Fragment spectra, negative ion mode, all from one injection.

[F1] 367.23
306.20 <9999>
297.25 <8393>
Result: C19H36NaO3S-; most likely C19H38O3S as [M+Na-2H]-. No structure assigned. Another ion of the same compound would help confirm this. RT 7.6 min.

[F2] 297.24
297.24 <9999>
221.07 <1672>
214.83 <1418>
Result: Ion formula C18H33O3-; adduct and structure open. A better scan would help confirm this. RT 7.6 min.

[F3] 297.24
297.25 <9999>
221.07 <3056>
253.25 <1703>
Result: Ion formula C18H33O3-; adduct and structure open. A better scan would help confirm this. RT 7.6 min.

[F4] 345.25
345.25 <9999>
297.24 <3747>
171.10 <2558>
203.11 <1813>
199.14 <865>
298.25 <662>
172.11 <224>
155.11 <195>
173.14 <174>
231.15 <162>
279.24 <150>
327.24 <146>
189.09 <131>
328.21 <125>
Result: C19H37O3S-; most likely C19H38O3S as [M-H]-. No structure assigned. A better scan would help confirm this. RT 7.7 min.

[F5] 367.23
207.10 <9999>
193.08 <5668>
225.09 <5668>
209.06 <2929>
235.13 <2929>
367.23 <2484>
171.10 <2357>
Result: C19H36NaO3S-; most likely C19H38O3S as [M+Na-2H]-. No structure assigned. Another ion of the same compound would help confirm this. RT 7.7 min.

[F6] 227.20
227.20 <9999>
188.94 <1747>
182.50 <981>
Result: Ion formula C14H27O2-; adduct and structure open. A better scan would help confirm this. RT 8.0 min.

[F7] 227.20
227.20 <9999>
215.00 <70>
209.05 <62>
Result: Ion formula C14H27O2-; adduct and structure open. A better scan would help confirm this. RT 8.0 min.

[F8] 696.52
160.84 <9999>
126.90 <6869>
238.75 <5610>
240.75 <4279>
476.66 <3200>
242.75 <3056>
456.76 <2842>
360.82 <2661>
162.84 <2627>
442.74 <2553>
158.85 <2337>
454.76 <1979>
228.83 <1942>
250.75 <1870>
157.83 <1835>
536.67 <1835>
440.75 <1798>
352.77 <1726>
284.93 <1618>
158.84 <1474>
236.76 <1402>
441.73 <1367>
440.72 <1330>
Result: Likely inorganic or metal-containing ion. A better scan would help confirm this. RT 8.0 min.

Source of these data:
Source: Asparagopsis taxiformis
Instrument: Bruker timsTOF
Study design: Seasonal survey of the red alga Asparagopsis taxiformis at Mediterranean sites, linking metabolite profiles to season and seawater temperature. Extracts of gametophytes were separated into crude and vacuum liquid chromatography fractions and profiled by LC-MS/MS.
Run details: time: Winter; material: gametophyte thalli; sampling year: 2022; temp: 21; site: Bat galim
Project: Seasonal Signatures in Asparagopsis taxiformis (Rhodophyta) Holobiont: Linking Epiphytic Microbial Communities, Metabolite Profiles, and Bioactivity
